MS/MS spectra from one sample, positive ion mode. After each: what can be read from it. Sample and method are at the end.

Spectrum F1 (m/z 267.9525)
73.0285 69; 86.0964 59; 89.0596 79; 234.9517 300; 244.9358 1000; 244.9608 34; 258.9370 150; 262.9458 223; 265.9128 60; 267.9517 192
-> Reads as inorganic or metal-containing ion. Retention 1.9 min.

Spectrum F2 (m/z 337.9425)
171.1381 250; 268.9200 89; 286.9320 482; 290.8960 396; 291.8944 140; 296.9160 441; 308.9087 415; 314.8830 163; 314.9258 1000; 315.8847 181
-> Reads as inorganic or metal-containing ion. Retention 1.9 min.

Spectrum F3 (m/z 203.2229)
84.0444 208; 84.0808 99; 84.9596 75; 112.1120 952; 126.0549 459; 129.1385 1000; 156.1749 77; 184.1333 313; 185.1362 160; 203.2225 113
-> Fragments: 129.1385 C7H17N2+, 84.0808 C5H10N+. [M+H]+ of C10H26N4; probably Spermine, NCCCNCCCCNCCCN or a near isomer. Much of the strong signal is not assigned to this ion. Retention 2.1 min.

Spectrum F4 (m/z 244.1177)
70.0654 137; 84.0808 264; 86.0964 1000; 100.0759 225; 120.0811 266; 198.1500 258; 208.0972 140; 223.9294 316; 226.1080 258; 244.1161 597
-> Mass differences fit H2O to 226.1080, 2 H2O to 208.0972. Fragments with one fitting formula: 120.0811 C8H10N+, 100.0759 C5H10NO+, 86.0964 C5H12N+, 84.0808 C5H10N+, 70.0654 C4H8N+. Commonly read as 120.0811 (phenylalanine immonium), 86.0964 (leucine or isoleucine immonium), 84.0808 (lysine or pipecolate immonium), though other structures fit. Retention 2.2 min.

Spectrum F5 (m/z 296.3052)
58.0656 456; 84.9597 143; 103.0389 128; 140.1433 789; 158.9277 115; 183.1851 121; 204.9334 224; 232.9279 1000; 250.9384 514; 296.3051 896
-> Fragments with one fitting formula: 140.1433 C9H18N+, 58.0656 C3H8N+. Retention 2.2 min.

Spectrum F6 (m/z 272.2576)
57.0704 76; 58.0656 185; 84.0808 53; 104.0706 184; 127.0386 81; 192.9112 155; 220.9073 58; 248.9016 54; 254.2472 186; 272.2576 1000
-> Mass differences fit H2O to 254.2472. Likely formula C16H33NO2 ([M+H]+, ion C16H34NO2+). Retention 2.4 min.
Possible structures (probability): 2-(Dodecyldimethylammonio)acetate, CCCCCCCCCCCC[N+](C)(C)CC(=O)[O-] as [M+H]+, p=36%; Dodecyl methacrylate, C=C(C)C(=O)OCCCCCCCCCCCC as [M+NH4]+, p=7%; 3-dehydrohexadecasphinganine, CCCCCCCCCCCCCC(=O)C(N)CO as [M+H]+, p=6%; none of these, p=51%

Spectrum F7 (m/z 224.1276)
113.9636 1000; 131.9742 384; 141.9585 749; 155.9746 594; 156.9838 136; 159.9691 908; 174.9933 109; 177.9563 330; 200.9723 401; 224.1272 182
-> Composition C12H18NO3+; not identified further. This scan alone may not settle the call. Much of the strong signal is not assigned to this ion. Retention 2.4 min.

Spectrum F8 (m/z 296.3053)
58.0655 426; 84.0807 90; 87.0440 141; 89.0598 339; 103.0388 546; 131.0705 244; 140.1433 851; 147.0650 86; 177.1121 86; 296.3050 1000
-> Fragments with one fitting formula: 140.1433 C9H18N+, 89.0598 C4H9O2+, 87.0440 C4H7O2+, 84.0807 C5H10N+, 58.0655 C3H8N+. Commonly read as 89.0598 (polyethylene glycol unit), though other structures fit. Retention 2.6 min.

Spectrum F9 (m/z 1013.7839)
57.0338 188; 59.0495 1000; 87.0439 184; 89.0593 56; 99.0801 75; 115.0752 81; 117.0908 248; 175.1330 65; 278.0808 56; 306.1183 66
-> Fragments with one fitting formula: 89.0593 C4H9O2+, 87.0439 C4H7O2+, 59.0495 C3H7O+, 57.0338 C3H5O+. Retention 2.8 min.

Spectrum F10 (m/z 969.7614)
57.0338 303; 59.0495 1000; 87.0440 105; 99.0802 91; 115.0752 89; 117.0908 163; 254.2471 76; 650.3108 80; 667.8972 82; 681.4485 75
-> Fragments with one fitting formula: 87.0440 C4H7O2+, 59.0495 C3H7O+, 57.0338 C3H5O+. Retention 2.9 min.

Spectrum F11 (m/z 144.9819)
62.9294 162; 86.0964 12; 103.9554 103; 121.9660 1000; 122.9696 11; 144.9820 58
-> Reads as inorganic or metal-containing ion. Retention 3.1 min.

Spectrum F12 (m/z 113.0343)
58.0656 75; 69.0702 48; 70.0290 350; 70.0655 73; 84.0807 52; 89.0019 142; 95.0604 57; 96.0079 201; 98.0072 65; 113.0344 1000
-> Mass differences fit NH3 to 96.0079, HNCO to 70.0290. Main product ions: 96.0079 C4H2NO2+, 70.0290 C3H4NO+. Tentatively Uracil, O=c1cc[nH]c(=O)[nH]1 (C4H4N2O2, [M+H]+). Retention 6.1 min.

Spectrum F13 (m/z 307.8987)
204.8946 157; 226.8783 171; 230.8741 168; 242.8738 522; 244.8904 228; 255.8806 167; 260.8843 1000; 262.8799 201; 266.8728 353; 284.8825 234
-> Reads as inorganic or metal-containing ion. Retention 6.3 min.

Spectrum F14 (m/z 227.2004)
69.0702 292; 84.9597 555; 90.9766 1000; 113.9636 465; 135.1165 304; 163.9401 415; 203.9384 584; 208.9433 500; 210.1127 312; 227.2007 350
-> Fragments with one fitting formula: 69.0702 C5H9+. Retention 6.7 min.

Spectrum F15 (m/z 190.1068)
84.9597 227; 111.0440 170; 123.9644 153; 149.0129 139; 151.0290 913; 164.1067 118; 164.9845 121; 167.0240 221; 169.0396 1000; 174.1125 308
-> Ion formula probably C8H16NO4+. Much of the strong signal is not assigned to this ion. Retention 6.9 min.

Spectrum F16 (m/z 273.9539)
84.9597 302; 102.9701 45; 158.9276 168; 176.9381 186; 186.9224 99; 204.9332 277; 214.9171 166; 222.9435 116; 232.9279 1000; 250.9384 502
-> Reads as inorganic or metal-containing ion. Retention 8.1 min.

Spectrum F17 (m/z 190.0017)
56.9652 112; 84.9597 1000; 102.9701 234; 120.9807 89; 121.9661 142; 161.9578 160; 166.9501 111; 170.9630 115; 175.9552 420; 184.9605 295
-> Reads as inorganic or metal-containing ion. Retention 8.6 min.

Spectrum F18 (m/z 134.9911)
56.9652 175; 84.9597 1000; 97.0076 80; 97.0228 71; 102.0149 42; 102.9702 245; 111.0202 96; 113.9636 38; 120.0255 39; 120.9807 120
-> Reads as inorganic or metal-containing ion. This scan alone may not settle the call. Retention 8.7 min.

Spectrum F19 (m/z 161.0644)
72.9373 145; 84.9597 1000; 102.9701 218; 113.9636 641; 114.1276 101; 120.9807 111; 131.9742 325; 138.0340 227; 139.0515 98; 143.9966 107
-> Not annotated. Retention 8.7 min.

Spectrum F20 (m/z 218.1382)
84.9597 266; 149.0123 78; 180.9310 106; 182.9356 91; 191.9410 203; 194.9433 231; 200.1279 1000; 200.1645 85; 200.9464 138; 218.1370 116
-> Mass differences fit H2O to 200.1279. Ion formula probably C10H20NO4+. Retention 9.0 min.

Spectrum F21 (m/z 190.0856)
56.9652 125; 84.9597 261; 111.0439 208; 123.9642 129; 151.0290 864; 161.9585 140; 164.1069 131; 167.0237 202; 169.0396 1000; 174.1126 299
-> Fragments with one fitting formula: 111.0439 C6H7O2+. Retention 9.1 min.

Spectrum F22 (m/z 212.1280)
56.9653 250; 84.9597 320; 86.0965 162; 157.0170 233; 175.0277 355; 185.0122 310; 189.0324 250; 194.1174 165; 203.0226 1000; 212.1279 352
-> Mass differences fit H2O to 194.1174. Ion formula probably C11H18NO3+. Much of the strong signal is not assigned to this ion. Retention 9.1 min.

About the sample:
Instrument: Q Exactive
Study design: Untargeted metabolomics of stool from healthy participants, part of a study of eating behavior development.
Run type: blank
Method: C18 RP-UHPLC, Q Exactive, positive mode
Project: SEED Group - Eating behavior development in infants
Keywords: Metabolomics
MassIVE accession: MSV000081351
